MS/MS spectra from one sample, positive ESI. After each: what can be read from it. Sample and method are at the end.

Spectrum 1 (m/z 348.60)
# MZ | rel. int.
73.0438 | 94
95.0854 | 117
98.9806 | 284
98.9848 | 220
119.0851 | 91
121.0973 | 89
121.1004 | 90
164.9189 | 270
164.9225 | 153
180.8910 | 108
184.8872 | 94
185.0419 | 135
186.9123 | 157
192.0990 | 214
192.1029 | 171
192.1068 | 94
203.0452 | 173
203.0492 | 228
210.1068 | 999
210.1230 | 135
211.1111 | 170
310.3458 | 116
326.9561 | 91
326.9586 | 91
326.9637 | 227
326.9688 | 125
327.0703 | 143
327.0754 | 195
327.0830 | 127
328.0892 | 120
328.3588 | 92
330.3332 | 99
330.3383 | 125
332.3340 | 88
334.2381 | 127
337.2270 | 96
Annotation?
Small ions: 121.0973 C4H13N2O2+, 95.0854 C7H11+. It comes off at 17.2 min.

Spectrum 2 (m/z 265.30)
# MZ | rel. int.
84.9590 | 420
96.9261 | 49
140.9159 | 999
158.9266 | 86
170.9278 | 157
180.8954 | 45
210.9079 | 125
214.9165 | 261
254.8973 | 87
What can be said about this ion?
Reads as inorganic or metal-containing ion. (p = 0.80). It comes off at 1.4 min.

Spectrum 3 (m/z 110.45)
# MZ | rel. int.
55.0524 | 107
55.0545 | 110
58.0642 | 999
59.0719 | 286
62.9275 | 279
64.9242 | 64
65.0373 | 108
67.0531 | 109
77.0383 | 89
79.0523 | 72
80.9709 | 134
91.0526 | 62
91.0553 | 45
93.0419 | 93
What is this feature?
No confident match or formula. It comes off at 12.9 min.

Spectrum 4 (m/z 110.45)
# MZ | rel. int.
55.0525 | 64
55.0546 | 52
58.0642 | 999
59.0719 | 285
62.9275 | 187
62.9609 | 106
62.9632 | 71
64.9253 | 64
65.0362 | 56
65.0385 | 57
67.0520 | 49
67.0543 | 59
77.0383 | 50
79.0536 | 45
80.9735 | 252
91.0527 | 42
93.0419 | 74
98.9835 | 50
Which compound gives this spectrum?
Unassigned. It comes off at 11.8 min.

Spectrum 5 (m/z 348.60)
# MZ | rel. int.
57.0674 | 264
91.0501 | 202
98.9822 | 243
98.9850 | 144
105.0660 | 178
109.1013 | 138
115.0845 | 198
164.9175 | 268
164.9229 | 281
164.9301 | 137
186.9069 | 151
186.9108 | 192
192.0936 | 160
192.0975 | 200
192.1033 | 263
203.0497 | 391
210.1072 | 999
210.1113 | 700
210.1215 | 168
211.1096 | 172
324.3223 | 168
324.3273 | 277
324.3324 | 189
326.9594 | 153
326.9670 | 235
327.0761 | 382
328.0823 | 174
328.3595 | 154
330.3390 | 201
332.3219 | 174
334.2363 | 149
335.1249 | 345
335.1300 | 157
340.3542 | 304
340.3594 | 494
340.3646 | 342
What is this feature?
Small ions: 109.1013 C8H13+, 105.0660 C3H9N2O2+. It comes off at 18.5 min.

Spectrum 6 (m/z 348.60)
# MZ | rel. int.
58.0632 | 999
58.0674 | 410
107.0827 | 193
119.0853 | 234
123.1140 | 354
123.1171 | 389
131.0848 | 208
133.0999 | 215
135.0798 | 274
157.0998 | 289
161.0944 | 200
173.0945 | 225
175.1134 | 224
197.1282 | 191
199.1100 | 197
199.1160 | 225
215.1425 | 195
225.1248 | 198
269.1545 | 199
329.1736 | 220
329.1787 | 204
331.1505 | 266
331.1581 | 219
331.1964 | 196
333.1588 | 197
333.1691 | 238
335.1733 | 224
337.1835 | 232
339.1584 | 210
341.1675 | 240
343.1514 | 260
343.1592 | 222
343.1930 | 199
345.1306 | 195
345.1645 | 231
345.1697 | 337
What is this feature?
Small ions: 123.1171 C9H15+, 119.0853 C9H11+. It comes off at 8.5 min.

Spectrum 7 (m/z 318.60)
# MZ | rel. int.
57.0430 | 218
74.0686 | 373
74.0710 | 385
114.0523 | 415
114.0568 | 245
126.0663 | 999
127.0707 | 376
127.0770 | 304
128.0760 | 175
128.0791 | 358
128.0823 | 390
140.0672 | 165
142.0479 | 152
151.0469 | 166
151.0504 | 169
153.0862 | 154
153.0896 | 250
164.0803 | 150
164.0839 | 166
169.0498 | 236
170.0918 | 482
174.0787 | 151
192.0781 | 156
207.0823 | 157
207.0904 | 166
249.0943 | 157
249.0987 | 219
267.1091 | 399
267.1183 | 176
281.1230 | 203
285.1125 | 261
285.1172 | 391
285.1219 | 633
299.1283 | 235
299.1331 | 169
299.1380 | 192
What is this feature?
Small ions: 74.0710 C2H8N3+. It comes off at 3.2 min.

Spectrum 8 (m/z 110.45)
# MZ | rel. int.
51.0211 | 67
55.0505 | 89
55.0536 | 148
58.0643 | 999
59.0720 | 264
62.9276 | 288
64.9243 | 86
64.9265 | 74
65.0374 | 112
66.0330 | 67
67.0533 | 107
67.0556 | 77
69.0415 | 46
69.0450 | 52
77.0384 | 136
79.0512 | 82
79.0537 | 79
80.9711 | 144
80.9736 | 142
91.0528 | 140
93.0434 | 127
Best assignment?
No confident match or formula. It comes off at 17.1 min.

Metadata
Study organism: Water
Sample metadata: method: pre-defined method, reversed-phase LC-HRMS; material: drinking water passive sampler extract
